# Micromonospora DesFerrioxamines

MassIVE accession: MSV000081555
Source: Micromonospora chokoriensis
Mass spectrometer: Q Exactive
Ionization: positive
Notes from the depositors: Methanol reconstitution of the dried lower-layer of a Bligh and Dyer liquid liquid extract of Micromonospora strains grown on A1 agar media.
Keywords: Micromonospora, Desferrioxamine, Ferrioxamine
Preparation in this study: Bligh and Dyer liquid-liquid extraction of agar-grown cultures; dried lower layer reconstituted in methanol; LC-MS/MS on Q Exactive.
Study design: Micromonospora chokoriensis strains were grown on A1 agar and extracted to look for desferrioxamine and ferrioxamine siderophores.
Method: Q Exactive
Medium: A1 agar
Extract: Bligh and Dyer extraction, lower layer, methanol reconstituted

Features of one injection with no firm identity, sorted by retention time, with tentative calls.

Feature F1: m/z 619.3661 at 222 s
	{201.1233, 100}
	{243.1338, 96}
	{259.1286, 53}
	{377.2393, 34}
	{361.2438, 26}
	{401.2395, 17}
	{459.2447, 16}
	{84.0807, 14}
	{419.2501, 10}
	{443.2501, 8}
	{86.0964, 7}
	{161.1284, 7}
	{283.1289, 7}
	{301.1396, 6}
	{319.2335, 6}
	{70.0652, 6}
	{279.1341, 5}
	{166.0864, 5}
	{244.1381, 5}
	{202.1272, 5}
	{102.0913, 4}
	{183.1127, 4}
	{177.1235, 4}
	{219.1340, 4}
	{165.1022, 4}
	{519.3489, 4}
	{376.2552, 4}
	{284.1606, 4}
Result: Peaks explained: 259.1286 C11H19N2O5+, 243.1338 C11H19N2O4+, 201.1233 C9H17N2O3+. Tentatively CC(=O)N(O)CCCCCNC(=O)CCC(=O)N(O)CCCCCN(O)C(=O)CCC(=O)NCCCCCN(O)C(C)=O or a related isomer (C27H50N6O10, [M+H]+).

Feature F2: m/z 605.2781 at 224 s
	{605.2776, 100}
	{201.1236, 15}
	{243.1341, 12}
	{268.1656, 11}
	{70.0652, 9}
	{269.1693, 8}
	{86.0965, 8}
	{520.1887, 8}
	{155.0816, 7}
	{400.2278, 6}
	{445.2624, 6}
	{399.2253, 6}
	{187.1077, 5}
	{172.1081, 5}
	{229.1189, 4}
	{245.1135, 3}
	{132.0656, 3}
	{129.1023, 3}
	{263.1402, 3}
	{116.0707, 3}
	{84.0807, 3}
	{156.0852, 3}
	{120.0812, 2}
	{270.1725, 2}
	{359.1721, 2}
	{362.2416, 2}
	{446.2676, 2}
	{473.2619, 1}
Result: Fragments with one fitting formula: 172.1081 C7H14N3O2+, 155.0816 C7H11N2O2+, 132.0656 C5H10NO3+, 129.1023 C6H13N2O+, 116.0707 C5H10NO2+, 86.0965 C5H12N+, 84.0807 C5H10N+, 70.0652 C4H8N+. Commonly read as 86.0965 (leucine or isoleucine immonium), 84.0807 (lysine or pipecolate immonium), 70.0652 (proline immonium), though other structures fit. Ranked ion formulas (unconfirmed): C24H41N6O12+ (96% of fragment height).

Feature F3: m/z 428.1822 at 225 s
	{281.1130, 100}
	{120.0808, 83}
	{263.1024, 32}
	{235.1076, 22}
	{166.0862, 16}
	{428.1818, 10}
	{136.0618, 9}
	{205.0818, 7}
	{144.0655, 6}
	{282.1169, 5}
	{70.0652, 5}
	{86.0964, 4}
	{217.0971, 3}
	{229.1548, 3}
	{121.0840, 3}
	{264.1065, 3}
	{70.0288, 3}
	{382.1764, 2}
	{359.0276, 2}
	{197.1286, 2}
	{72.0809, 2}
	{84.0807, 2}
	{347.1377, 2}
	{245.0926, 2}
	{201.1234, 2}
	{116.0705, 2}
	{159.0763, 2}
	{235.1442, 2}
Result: Tentatively Phe-Asp-Phe, NC(Cc1ccccc1)C(=O)NC(CC(=O)O)C(=O)NC(Cc1ccccc1)C(=O)O or a related isomer (C22H25N3O6, [M+H]+).
Structure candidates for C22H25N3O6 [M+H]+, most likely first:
  Phe-Asp-Phe, NC(Cc1ccccc1)C(=O)NC(CC(=O)O)C(=O)NC(Cc1ccccc1)C(=O)O (0.63)
  something else (0.37)

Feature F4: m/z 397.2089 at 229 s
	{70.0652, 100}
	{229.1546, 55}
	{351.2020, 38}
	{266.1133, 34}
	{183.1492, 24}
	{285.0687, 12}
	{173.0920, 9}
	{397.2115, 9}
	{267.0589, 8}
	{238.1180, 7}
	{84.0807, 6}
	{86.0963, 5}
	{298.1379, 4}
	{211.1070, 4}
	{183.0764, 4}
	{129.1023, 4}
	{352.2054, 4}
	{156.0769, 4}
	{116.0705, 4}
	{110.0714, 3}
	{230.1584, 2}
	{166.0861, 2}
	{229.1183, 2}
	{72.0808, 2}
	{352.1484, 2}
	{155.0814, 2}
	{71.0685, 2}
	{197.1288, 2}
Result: Fragment formulas: 351.2020 C17H27N4O4+, 266.1133 C12H16N3O4+, 229.1546 C11H21N2O3+, 183.1492 C10H19N2O+, 173.0920 C7H13N2O3+, 70.0652 C4H8N+. Likely formula C18H28N4O6 ([M+H]+, ion C18H29N4O6+).
Structure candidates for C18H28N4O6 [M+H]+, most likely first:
  CCC(C)C(NC(=O)C1CCCN1C(=O)CNC(=O)C1CCC(=O)N1)C(=O)O (in silico) (0.11)
  CC(C)CC(NC(=O)C1CCCN1C(=O)CNC(=O)C1CCC(=O)N1)C(=O)O (in silico) (0.03)
  something else (0.86)

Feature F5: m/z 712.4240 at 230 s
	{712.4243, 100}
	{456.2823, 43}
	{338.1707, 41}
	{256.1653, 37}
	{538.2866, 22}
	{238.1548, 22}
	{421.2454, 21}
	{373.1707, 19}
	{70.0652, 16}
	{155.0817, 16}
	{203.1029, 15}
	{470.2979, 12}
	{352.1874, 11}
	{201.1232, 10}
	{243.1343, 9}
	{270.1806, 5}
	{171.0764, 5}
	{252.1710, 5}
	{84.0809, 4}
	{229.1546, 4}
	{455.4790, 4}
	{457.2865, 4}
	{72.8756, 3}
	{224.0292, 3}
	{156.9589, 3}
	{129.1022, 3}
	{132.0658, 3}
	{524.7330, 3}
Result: Fragments with one fitting formula: 171.0764 C7H11N2O3+, 155.0817 C7H11N2O2+, 132.0658 C5H10NO3+, 129.1022 C6H13N2O+, 84.0809 C5H10N+, 70.0652 C4H8N+. Commonly read as 70.0652 (proline immonium), though other structures fit.

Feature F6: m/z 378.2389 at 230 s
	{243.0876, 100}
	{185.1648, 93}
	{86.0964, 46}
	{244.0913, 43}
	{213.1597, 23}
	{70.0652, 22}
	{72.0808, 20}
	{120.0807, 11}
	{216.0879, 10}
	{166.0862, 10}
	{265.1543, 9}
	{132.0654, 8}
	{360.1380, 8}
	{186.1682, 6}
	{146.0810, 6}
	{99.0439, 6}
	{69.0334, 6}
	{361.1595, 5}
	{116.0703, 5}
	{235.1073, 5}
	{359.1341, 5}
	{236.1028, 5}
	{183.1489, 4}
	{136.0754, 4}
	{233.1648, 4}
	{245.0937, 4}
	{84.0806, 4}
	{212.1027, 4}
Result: Fragments with one fitting formula: 146.0810 C6H12NO3+, 132.0654 C5H10NO3+, 120.0807 C8H10N+, 99.0439 C5H7O2+, 86.0964 C5H12N+, 72.0808 C4H10N+, 70.0652 C4H8N+, 69.0334 C4H5O+. Commonly read as 86.0964 (leucine or isoleucine immonium), 70.0652 (proline immonium), though other structures fit.

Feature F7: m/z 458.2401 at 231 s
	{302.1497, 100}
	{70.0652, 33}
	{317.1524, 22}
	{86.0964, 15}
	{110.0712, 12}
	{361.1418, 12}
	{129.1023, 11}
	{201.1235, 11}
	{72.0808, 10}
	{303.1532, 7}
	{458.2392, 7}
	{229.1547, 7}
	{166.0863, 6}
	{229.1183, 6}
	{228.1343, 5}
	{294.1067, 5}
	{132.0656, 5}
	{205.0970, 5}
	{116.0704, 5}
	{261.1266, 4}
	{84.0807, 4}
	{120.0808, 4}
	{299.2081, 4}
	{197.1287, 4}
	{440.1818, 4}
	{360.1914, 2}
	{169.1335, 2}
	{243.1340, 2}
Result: Peaks explained: 302.1497 C16H20N3O3+, 110.0712 C5H8N3+, 86.0964 C5H12N+, 70.0652 C4H8N+. Best ion formula, uncertain: C23H32N5O5+.
Structure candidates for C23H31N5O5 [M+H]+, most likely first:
  CCCC(NC(=O)CN)C(=O)N1CCCC1C(=O)NC(Cc1c[nH]c2ccccc12)C(=O)O (in silico) (0.05)
  CC(C)C(NC(=O)CN)C(=O)N1CCCC1C(=O)NC(Cc1c[nH]c2ccccc12)C(=O)O (in silico) (0.03)
  CC(N)C(=O)NC(C)(C)C(=O)N1CCCC1C(=O)NC(Cc1c[nH]c2ccccc12)C(=O)O (in silico) (0.03)
  something else (0.89)

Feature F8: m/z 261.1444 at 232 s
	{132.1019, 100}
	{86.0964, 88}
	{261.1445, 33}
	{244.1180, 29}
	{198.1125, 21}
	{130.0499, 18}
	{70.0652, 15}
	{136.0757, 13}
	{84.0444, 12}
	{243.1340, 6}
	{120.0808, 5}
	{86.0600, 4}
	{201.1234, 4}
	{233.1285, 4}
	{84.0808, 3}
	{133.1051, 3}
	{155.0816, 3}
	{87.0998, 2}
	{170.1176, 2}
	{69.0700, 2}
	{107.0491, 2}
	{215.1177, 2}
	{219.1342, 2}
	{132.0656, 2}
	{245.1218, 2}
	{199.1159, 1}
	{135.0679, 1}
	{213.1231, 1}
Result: Mass differences fit NH3 to 244.1180, C5H7NO3 to 132.1019. Peaks explained: 244.1180 C11H18NO5+, 198.1125 C10H16NO3+, 132.1019 C6H14NO2+, 86.0964 C5H12N+. Tentatively 2-[[(4S)-4-amino-4-carboxybutanoyl]amino]hexanoic acid, CCCCC(NC(=O)CCC(N)C(=O)O)C(=O)O or a related isomer (C11H20N2O5, [M+H]+).
Structure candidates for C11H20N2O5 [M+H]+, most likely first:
  gamma-Glutamylleucine, CC(C)CC(NC(=O)CCC(N)C(=O)O)C(=O)O (0.30)
  gamma-Glu-Ile, CCC(C)C(NC(=O)CCC(N)C(=O)O)C(=O)O (0.15)
  2-[[(4S)-4-amino-4-carboxybutanoyl]amino]hexanoic acid, CCCCC(NC(=O)CCC(N)C(=O)O)C(=O)O (0.08)
  something else (0.47)
